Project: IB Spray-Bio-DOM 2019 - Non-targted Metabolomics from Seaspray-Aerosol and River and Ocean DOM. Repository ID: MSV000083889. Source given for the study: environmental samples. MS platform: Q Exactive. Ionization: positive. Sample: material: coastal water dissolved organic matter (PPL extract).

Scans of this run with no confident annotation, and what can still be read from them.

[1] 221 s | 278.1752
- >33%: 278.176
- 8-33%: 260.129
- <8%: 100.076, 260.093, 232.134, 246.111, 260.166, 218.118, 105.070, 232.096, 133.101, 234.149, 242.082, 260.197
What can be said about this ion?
Neutral losses: H2O to 260.166, C2H6O to 232.134. Best ion formula, uncertain: C16H24NO3+.

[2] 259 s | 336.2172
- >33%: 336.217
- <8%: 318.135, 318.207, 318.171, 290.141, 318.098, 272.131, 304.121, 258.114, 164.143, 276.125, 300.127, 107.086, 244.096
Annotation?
Neutral losses: H2O to 318.207. Best ion formula, uncertain: C19H30NO4+. Another ion of the same compound would help confirm this.

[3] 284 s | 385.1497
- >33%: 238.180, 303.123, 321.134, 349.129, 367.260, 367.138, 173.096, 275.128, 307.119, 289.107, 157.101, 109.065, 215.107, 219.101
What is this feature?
Neutral losses: H2O to 367.138, 2 H2O to 349.129, CH2O2 + H2O to 321.134. Likely formula C18H24O9 ([M+H]+, ion C18H25O9+).

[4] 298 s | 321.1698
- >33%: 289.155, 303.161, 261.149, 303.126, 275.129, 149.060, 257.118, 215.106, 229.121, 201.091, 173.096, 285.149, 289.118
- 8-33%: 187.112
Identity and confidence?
Neutral losses: 2 H2O to 285.149, C2H6O to 275.129, C2H4O2 to 261.149. Composition C18H25O5+; not identified further.

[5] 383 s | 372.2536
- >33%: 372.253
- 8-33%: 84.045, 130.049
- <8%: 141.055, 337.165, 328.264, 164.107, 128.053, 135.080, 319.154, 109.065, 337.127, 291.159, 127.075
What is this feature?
Neutral losses: CO2 to 328.264. Small ions: 164.107 C10H14NO+, 141.055 C7H9O3+, 135.080 C9H11O+, 127.075 C7H11O2+, 109.065 C7H9O+, 84.045 C4H6NO+. Often a marker: 84.045 (glutamate or glutamine fragment); isomers are possible. No confident formula. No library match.

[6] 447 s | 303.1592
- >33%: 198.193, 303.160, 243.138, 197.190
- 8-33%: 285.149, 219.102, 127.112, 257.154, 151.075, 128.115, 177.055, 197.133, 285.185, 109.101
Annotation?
Neutral losses: H2O to 285.149, CH2O2 to 257.154, C2H4O2 to 243.138. Composition C18H23O4+; not identified further.

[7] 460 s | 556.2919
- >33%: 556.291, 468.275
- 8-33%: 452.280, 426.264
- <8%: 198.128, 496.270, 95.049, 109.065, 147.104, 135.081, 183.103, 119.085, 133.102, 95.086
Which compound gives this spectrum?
Formula candidates: C31H42NO8+ (score 0.27, explains 97%). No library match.

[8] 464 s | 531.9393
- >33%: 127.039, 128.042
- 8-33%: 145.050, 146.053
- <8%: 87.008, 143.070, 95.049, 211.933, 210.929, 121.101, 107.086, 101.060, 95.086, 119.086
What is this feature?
Small ions: 145.050 C6H9O4+, 127.039 C6H7O3+, 87.008 C3H3O3+. No confident formula. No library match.
